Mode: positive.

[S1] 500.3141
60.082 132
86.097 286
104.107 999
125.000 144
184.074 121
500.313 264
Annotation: The ion is C26H47NO6P+. Likely class: Glycerophospholipids. Retention time: 351 s.
Annotated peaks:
500.313: C26H47NO6P+ precursor
184.074: C5H15NO4P+
125.000: C2H6O4P+
104.107: C5H14NO+
86.097: C5H12N+
60.082: C3H10N+

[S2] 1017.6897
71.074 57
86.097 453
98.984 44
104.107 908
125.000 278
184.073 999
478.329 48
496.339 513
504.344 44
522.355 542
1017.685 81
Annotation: Small ions: 104.107 C5H14NO+, 86.097 C5H12N+. Retention time: 405 s.

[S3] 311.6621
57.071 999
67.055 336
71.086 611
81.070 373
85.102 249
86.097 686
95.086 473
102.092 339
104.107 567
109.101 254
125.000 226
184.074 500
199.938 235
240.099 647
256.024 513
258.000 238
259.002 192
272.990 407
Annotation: Small ions: 109.101 C8H13+, 104.107 C5H14NO+, 102.092 C5H12NO+, 95.086 C7H11+, 86.097 C5H12N+, 85.102 C6H13+, 81.070 C6H9+, 71.086 C5H11+, 67.055 C5H7+, 57.071 C4H9+. Retention time: 432 s.

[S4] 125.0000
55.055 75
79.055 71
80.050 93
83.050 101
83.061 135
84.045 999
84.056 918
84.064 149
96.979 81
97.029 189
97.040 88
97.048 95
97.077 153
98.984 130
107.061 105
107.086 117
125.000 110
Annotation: Best ion formula, uncertain: C2H6O4P+. May be an in-source fragment. Retention time: 433 s.

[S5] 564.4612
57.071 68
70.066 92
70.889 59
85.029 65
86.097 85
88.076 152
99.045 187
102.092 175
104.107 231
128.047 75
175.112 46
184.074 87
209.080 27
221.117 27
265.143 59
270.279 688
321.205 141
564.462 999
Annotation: Candidate ion formulas, none certain: C34H62NO5+ (score 0.55, explains 81%). If C34H62NO5+: fragment formulas: 270.279 C17H36NO+, 175.112 C12H15O+, 99.045 C5H7O2+, 85.029 C4H5O2+, 57.071 C4H9+. Retention time: 437 s.

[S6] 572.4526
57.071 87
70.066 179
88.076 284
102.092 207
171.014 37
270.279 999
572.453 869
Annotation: Candidate ion formulas, none certain: C32H62NO7+ (score 0.89, explains 78%). If C32H62NO7+: peaks explained: 270.279 C17H36NO+, 102.092 C5H12NO+, 88.076 C4H10NO+, 70.066 C4H8N+, 57.071 C4H9+. Retention time: 486 s.

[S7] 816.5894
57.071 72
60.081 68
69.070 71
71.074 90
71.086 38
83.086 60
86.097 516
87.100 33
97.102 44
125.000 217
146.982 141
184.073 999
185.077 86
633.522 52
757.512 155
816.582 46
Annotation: Best ion formula, uncertain: C46H84NNaO7P+. Likely class: Glycerophospholipids. Retention time: 492 s.
Annotated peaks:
816.582: C46H84NNaO7P+ precursor
146.982: C2H5NaO4P+
97.102: C7H13+
86.097: C5H12N+
83.086: C6H11+
69.070: C5H9+
60.081: C3H10N+
57.071: C4H9+

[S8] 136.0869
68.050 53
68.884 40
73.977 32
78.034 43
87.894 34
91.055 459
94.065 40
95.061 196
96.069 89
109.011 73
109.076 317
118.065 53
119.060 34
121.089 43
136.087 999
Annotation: The ion is C7H10N3+. Retention time: 540 s.
Annotated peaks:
136.087: C7H10N3+ precursor
119.060: C7H7N2+
109.076: C6H9N2+
95.061: C5H7N2+
94.065: C6H8N+
78.034: C5H4N+
68.050: C4H6N+

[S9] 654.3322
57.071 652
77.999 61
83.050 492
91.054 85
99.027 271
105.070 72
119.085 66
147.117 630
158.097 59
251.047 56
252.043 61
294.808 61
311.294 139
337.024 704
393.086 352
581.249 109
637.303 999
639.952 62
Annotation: Best ion formula, uncertain: C33H54NO8P2+. Retention time: 541 s.
Candidates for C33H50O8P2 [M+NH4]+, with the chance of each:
CC(C)(C)c1ccc(OP2(=O)OCC3(CO2)COP(=O)(Oc2ccc(C(C)(C)C)cc2C(C)(C)C)OC3)c(C(C)(C)C)c1 (51%)
other (49%)
Annotated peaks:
393.086: C15H23O8P2+
337.024: C11H15O8P2+
252.043: C11H11NO4P+
251.047: C12H12O4P+
158.097: C11H12N+
147.117: C11H15+
119.085: C9H11+
105.070: C8H9+
91.054: C7H7+
83.050: C5H7O+
57.071: C4H9+

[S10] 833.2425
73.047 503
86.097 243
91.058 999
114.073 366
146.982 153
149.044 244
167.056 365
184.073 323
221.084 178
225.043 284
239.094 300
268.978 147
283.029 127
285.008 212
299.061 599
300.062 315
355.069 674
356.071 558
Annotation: Reads as siloxane background ion. Retention time: 617 s.

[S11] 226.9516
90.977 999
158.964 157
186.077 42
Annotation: Reads as salt cluster ion (C3H3O6Na4+). Retention time: 697 s.

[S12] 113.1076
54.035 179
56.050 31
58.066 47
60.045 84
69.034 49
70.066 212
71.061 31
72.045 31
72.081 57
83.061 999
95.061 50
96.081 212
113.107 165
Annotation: C6H13N2+; most likely C6H12N2 as [M+H]+. No structure assigned. Retention time: 717 s.
Annotated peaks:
113.107: C6H13N2+ precursor
96.081: C6H10N+
83.061: C4H7N2+
72.081: C4H10N+
70.066: C4H8N+
58.066: C3H8N+
54.035: C3H4N+

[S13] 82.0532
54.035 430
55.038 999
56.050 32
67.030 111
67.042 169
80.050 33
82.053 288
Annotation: Small ions: 67.030 C3H3N2+, 54.035 C3H4N+. Retention time: 720 s.

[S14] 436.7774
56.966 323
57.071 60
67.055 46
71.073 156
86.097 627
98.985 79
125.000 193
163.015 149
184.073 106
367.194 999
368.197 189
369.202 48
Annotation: Small ions: 86.097 C5H12N+, 57.071 C4H9+. Retention time: 730 s.

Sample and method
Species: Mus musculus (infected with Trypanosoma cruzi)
MS platform: Q Exactive
Study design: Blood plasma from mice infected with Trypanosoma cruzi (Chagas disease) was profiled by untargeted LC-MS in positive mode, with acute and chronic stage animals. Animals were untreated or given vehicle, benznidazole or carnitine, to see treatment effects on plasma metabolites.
Health: acute Chagas disease
Extract: methanol (100%)
Material: blood plasma
Treatment: carnitine
Latitude and longitude as deposited: 35.19 N, 97.44 W
Method: polar C18, positive mode, Q Exactive
Project: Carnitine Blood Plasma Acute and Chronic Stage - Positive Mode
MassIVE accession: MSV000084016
